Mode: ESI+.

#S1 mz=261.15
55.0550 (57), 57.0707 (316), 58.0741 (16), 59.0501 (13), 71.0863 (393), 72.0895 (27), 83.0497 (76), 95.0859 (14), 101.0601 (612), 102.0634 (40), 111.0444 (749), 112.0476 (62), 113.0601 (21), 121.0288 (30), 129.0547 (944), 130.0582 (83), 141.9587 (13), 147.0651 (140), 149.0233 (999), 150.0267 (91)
By mass alone: 111.0444 C6H7O2+, 101.0601 C5H9O2+, 83.0497 C5H7O+, 71.0863 C5H11+, 57.0707 C4H9+, 55.0550 C4H7+. No formula scored well. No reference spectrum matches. RT = 43.0 min

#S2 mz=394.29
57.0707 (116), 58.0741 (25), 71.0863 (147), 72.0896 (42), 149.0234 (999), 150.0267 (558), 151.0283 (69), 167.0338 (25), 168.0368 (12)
By mass alone: 71.0863 C5H11+, 57.0707 C4H9+. No formula scored well. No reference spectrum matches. RT = 43.0 min

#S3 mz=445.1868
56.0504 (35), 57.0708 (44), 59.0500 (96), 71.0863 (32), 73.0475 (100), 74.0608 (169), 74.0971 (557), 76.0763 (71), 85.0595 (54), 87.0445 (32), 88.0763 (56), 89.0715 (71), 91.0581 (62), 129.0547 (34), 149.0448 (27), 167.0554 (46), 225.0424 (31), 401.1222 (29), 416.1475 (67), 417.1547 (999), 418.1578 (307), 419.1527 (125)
By mass alone: 89.0715 C3H9N2O+, 88.0763 C4H10NO+, 76.0763 C3H10NO+, 74.0971 C4H12N+, 74.0608 C3H8NO+, 59.0500 C3H7O+. No formula scored well. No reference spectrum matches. RT = 43.0 min

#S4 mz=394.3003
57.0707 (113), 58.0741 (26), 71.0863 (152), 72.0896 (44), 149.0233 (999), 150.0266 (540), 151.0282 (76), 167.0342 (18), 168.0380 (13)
By mass alone: 71.0863 C5H11+, 57.0707 C4H9+. No formula scored well. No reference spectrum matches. RT = 43.1 min

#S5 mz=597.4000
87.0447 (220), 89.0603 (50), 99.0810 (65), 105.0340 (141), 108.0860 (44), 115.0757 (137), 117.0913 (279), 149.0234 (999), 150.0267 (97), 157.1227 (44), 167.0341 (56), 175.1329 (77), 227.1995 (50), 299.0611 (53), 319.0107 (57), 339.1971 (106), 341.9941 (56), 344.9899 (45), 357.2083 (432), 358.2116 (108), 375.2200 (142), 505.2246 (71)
By mass alone: 117.0913 C6H13O2+, 115.0757 C6H11O2+, 99.0810 C6H11O+, 87.0447 C4H7O2+. No formula scored well. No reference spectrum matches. RT = 43.1 min

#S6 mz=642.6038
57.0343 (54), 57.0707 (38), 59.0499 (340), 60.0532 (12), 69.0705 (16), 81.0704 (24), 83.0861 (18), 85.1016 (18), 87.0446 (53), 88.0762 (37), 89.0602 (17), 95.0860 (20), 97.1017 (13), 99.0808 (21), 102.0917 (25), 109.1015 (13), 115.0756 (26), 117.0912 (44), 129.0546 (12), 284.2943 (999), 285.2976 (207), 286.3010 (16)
By mass alone: 87.0446 C4H7O2+, 59.0499 C3H7O+, 57.0343 C3H5O+. No formula scored well. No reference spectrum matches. RT = 43.1 min

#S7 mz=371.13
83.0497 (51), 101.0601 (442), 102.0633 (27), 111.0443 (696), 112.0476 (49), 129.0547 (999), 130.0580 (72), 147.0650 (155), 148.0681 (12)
By mass alone: 111.0443 C6H7O2+, 101.0601 C5H9O2+, 83.0497 C5H7O+. No formula scored well. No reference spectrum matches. RT = 43.0 min

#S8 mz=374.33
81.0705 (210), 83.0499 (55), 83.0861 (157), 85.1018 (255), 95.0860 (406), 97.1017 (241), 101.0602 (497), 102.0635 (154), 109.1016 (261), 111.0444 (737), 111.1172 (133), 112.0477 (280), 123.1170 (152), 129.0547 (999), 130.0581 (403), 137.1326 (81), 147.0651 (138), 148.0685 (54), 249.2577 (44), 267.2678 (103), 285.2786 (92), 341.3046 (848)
By mass alone: 123.1170 C9H15+, 111.1172 C8H15+, 111.0444 C6H7O2+, 109.1016 C8H13+, 101.0602 C5H9O2+, 97.1017 C7H13+, 95.0860 C7H11+, 85.1018 C6H13+, 83.0861 C6H11+, 83.0499 C5H7O+, 81.0705 C6H9+. No formula scored well. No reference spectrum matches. RT = 43.0 min

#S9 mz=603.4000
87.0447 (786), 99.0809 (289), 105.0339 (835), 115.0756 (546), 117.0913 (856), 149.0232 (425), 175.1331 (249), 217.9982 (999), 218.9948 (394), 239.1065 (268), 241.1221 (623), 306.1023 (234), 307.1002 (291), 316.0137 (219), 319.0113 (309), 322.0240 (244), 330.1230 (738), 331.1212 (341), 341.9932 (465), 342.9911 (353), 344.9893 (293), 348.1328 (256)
By mass alone: 117.0913 C6H13O2+, 115.0756 C6H11O2+, 99.0809 C6H11O+, 87.0447 C4H7O2+. No formula scored well. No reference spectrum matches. RT = 43.0 min

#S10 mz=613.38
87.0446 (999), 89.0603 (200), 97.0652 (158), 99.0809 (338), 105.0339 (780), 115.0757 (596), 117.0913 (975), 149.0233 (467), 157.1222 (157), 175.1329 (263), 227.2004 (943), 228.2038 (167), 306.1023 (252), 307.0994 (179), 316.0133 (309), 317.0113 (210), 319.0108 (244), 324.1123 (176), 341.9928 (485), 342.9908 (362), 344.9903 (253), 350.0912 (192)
By mass alone: 117.0913 C6H13O2+, 115.0757 C6H11O2+, 99.0809 C6H11O+, 97.0652 C6H9O+, 89.0603 C4H9O2+, 87.0446 C4H7O2+. Commonly read as 89.0603 (polyethylene glycol unit), though other structures fit. No formula scored well. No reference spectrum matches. RT = 43.0 min

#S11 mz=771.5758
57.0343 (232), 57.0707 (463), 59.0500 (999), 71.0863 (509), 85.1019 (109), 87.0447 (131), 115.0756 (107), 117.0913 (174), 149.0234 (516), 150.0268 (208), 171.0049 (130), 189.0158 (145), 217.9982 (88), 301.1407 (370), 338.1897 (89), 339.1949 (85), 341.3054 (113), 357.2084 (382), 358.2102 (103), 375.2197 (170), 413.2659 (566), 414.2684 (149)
By mass alone: 117.0913 C6H13O2+, 115.0756 C6H11O2+, 87.0447 C4H7O2+, 85.1019 C6H13+, 71.0863 C5H11+, 59.0500 C3H7O+, 57.0707 C4H9+, 57.0343 C3H5O+. No formula scored well. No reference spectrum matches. RT = 43.0 min

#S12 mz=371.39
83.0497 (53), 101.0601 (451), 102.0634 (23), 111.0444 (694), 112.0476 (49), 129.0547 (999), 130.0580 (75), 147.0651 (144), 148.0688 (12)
By mass alone: 111.0444 C6H7O2+, 101.0601 C5H9O2+, 83.0497 C5H7O+. No formula scored well. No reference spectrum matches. RT = 43.1 min

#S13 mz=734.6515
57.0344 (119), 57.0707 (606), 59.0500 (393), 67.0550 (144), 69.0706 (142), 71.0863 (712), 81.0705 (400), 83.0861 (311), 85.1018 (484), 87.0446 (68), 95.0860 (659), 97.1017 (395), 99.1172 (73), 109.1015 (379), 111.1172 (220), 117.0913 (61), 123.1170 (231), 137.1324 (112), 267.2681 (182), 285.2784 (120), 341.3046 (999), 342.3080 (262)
By mass alone: 123.1170 C9H15+, 117.0913 C6H13O2+, 111.1172 C8H15+, 109.1015 C8H13+, 99.1172 C7H15+, 97.1017 C7H13+, 95.0860 C7H11+, 87.0446 C4H7O2+, 85.1018 C6H13+, 83.0861 C6H11+, 81.0705 C6H9+, 71.0863 C5H11+, 69.0706 C5H9+, 67.0550 C5H7+, 59.0500 C3H7O+, 57.0707 C4H9+, 57.0344 C3H5O+. No formula scored well. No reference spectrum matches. RT = 43.1 min

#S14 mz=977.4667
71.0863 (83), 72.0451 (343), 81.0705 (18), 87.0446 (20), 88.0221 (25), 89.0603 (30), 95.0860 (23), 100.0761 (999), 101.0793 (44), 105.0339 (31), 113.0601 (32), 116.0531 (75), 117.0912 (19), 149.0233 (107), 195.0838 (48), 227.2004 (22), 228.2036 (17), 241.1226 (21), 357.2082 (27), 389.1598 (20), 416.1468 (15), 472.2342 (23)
By mass alone: 100.0761 C5H10NO+, 72.0451 C3H6NO+, 71.0863 C5H11+. No formula scored well. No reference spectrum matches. RT = 43.0 min

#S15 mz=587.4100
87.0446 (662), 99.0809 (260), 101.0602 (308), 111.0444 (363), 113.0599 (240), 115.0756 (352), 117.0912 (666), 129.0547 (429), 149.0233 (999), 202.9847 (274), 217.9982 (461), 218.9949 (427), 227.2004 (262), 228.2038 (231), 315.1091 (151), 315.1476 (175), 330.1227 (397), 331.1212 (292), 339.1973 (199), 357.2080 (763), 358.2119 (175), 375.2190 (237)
By mass alone: 117.0912 C6H13O2+, 115.0756 C6H11O2+, 113.0599 C6H9O2+, 111.0444 C6H7O2+, 101.0602 C5H9O2+, 99.0809 C6H11O+, 87.0446 C4H7O2+. No formula scored well. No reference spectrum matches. RT = 43.0 min

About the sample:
Sample origin: Theonella swinhoei
Acquired on: Q Exactive
Preparation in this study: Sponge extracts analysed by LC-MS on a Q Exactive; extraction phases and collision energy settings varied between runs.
Data set: Theonella swinhoei (white chemotype)
